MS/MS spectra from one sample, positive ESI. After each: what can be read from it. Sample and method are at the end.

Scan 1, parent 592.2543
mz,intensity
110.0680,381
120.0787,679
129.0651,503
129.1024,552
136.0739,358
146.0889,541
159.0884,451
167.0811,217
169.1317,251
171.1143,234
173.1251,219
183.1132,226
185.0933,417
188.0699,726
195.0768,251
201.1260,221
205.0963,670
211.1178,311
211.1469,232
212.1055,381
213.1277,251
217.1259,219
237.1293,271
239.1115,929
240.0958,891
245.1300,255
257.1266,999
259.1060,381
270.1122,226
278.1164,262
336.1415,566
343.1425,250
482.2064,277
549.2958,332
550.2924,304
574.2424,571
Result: Neutral losses: H2O to 574.2424. Candidate ion formulas, none certain: C21H42N3O16+ (score 0.33, explains 83%). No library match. tR 219 s.

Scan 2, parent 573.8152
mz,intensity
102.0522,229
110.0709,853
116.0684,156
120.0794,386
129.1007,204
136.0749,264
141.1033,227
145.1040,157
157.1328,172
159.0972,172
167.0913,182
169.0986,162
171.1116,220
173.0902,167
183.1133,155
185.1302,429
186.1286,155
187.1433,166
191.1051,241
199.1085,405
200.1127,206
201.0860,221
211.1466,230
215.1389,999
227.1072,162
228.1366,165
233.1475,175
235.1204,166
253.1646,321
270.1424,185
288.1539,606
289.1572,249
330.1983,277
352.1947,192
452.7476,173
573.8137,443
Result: By mass alone: 141.1033 C7H13N2O+. Formula: undetermined. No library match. tR 224 s.

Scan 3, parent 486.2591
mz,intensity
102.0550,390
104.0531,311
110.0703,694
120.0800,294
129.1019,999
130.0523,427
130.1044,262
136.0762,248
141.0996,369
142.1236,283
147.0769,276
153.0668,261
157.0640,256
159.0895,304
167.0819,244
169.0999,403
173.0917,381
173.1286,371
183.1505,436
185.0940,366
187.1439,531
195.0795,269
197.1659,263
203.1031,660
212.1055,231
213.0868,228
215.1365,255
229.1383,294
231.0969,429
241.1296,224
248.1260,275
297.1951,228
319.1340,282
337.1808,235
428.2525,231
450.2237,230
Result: By mass alone: 142.1236 C8H16NO+, 102.0550 C4H8NO2+. Formula: undetermined. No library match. tR 224 s.

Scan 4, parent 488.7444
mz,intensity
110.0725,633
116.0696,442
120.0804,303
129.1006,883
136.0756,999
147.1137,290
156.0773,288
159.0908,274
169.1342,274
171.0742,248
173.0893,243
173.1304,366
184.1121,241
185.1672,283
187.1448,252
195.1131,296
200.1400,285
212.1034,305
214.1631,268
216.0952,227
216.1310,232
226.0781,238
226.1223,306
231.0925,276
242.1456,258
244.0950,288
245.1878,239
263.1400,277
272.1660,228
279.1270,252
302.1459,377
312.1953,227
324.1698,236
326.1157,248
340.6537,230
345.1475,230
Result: By mass alone: 169.1342 C9H17N2O+, 120.0804 C8H10N+, 116.0696 C5H10NO2+. Formula: undetermined. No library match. tR 214 s.

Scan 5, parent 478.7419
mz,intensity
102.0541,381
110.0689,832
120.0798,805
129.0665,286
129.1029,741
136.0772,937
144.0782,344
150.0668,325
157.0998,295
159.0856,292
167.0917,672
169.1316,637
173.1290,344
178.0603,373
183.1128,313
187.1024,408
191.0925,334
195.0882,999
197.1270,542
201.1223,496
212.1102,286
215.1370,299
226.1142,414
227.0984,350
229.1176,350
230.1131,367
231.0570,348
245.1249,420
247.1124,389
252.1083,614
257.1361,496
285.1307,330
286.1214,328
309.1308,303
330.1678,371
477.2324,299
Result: By mass alone: 129.1029 C6H13N2O+, 102.0541 C4H8NO2+. Formula: undetermined. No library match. tR 206 s.

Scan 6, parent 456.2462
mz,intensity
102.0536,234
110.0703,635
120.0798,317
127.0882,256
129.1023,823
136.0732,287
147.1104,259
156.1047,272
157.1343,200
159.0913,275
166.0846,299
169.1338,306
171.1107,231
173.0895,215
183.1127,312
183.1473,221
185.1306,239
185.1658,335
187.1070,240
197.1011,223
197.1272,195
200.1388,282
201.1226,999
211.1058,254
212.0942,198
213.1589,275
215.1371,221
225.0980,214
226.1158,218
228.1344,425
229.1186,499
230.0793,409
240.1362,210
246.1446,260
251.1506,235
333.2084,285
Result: By mass alone: 157.1343 C8H17N2O+, 102.0536 C4H8NO2+. Formula: undetermined. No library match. tR 225 s.

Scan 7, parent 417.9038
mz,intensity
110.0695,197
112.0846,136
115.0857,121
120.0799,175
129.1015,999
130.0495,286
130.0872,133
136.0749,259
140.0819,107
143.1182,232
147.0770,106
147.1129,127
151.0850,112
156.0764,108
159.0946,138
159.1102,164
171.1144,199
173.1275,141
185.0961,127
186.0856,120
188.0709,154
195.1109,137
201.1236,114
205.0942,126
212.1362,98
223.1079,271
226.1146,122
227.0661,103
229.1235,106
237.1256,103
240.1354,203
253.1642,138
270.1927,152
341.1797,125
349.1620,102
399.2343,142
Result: By mass alone: 130.0872 C6H12NO2+, 130.0495 C5H8NO3+, 115.0857 C5H11N2O+. Formula: undetermined. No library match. tR 210 s.

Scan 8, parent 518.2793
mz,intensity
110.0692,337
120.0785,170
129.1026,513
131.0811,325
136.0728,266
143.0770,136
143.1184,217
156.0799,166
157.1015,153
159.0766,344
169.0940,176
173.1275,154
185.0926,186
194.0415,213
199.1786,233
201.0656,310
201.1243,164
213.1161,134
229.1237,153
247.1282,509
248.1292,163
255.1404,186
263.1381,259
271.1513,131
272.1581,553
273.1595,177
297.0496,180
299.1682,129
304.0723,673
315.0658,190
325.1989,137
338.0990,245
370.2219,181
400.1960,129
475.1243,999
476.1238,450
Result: By mass alone: 157.1015 C12H13+, 143.1184 C7H15N2O+. Formula: undetermined. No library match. tR 206 s.

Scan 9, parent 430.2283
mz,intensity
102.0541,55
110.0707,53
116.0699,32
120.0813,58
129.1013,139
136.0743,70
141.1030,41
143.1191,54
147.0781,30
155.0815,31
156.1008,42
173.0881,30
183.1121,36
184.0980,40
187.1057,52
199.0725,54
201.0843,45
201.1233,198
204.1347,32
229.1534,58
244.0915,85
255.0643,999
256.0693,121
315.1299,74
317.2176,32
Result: By mass alone: 120.0813 C8H10N+, 102.0541 C4H8NO2+. Formula: undetermined. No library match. tR 199 s.

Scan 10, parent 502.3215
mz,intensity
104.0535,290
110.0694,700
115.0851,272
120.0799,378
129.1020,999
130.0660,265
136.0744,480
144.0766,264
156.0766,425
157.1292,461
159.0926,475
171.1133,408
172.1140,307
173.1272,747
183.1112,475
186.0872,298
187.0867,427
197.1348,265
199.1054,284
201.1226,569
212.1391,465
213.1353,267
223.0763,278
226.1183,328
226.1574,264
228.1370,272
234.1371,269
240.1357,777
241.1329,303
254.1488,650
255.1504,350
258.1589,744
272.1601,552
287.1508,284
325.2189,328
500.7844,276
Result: Ion C23H44N5O7+, likely [M+H]+ of C23H43N5O7; structure open. A better scan would help confirm this. Estimated probability 0.89. tR 229 s.
Assigned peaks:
  m/z 325.2189 C15H33O7+ (C8H11N5 lost)
  m/z 272.1601 C12H22N3O4+
  m/z 258.1589 C15H20N3O+
  m/z 255.1504 C16H19N2O+
  m/z 254.1488 C12H20N3O3+
  m/z 241.1329 C15H17N2O+
  m/z 228.1370 C15H18NO+
  m/z 226.1574 C16H20N+
  m/z 226.1183 C10H16N3O3+
  m/z 223.0763 C15H11O2+
  m/z 212.1391 C10H18N3O2+
  m/z 201.1226 C9H17N2O3+
  m/z 187.0867 C11H11N2O+
  m/z 186.0872 C7H12N3O3+
  m/z 183.1112 C9H15N2O2+
  m/z 173.1272 C8H17N2O2+
  m/z 171.1133 C8H15N2O2+
  m/z 159.0926 C10H11N2+
  m/z 156.0766 C6H10N3O2+
  m/z 144.0766 C5H10N3O2+
  m/z 136.0744 C8H10NO+
  m/z 130.0660 C9H8N+
  m/z 129.1020 C6H13N2O+
  m/z 120.0799 C8H10N+
  m/z 110.0694 C5H8N3+

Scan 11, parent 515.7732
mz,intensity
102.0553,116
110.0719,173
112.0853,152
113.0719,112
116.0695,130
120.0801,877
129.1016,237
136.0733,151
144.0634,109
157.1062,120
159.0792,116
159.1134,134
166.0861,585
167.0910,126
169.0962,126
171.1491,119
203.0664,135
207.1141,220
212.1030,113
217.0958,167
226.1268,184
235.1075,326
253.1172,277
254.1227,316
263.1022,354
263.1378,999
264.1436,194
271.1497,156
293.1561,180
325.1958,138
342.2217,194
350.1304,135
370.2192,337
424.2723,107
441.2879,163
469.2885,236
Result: By mass alone: 116.0695 C5H10NO2+, 113.0719 C5H9N2O+, 102.0553 C4H8NO2+. Formula: undetermined. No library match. tR 227 s.

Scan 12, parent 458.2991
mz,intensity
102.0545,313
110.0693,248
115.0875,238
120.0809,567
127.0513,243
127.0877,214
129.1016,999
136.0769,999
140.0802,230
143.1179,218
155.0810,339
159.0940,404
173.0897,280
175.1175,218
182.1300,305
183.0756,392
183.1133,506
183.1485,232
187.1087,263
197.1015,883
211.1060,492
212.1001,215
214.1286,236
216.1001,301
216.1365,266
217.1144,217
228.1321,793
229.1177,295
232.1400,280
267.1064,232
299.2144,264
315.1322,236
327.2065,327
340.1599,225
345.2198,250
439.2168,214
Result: By mass alone: 127.0877 C6H11N2O+, 120.0809 C8H10N+, 115.0875 C5H11N2O+, 102.0545 C4H8NO2+. Formula: undetermined. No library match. tR 219 s.

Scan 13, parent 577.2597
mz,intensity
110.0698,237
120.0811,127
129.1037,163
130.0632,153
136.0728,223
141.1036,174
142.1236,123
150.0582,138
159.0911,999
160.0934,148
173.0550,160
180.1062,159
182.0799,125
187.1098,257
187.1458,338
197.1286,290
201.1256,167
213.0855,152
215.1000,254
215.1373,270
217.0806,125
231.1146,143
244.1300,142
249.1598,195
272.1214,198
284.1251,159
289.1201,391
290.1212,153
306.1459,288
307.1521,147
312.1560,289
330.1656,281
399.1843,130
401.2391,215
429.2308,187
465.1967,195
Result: By mass alone: 142.1236 C8H16NO+, 120.0811 C8H10N+. Formula: undetermined. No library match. tR 199 s.

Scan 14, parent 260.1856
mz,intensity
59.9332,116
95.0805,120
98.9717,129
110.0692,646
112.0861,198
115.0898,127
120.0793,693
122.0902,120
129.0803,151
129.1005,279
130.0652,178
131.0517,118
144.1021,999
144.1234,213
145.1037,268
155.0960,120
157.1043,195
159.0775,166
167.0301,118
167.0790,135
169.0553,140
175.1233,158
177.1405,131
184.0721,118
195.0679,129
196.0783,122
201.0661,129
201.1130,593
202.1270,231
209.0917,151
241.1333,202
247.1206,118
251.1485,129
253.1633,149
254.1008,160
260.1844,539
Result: Ion formula probably C13H26NO4+. A better scan would help confirm this. Some main peaks are unassigned, so the spectrum may be mixed. tR 213 s.

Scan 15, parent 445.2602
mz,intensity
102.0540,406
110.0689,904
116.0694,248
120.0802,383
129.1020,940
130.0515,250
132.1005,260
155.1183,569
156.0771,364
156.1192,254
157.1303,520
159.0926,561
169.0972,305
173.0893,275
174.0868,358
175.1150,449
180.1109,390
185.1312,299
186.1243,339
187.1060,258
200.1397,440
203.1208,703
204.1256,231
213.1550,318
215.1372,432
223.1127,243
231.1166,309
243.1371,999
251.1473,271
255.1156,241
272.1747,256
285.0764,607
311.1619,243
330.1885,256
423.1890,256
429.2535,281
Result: Ion formula probably C20H37N4O7+. A better scan would help confirm this. Estimated probability 0.50. tR 209 s.
Assigned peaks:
  m/z 330.1885 C16H28NO6+ (C4H9N3O lost)
  m/z 255.1156 C8H19N2O7+ (C12H18N2 lost)
  m/z 243.1371 C16H19O2+
  m/z 231.1166 C18H15+
  m/z 223.1127 C16H15O+
  m/z 215.1372 C10H19N2O3+
  m/z 200.1397 C9H18N3O2+
  m/z 187.1060 C8H15N2O3+
  m/z 185.1312 C14H17+
  m/z 180.1109 C9H14N3O+
  m/z 174.0868 C6H12N3O3+
  m/z 169.0972 C8H13N2O2+
  m/z 159.0926 C10H11N2+
  m/z 156.0771 C6H10N3O2+
  m/z 155.1183 C8H15N2O+
  m/z 132.1005 C6H14NO2+
  m/z 129.1020 C6H13N2O+
  m/z 120.0802 C8H10N+
  m/z 116.0694 C5H10NO2+
  m/z 102.0540 C4H8NO2+

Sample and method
Source: Mus musculus
MS platform: maXis
Preparation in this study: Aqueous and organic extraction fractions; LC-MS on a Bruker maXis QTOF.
Study design: Control mouse dataset with aqueous (A) and organic (B) extraction fractions of numbered samples, plus chow, stool, control and QC samples. Runs are triplicate injections of each sample.
Extract: aqueous
Project: Mouse dataset
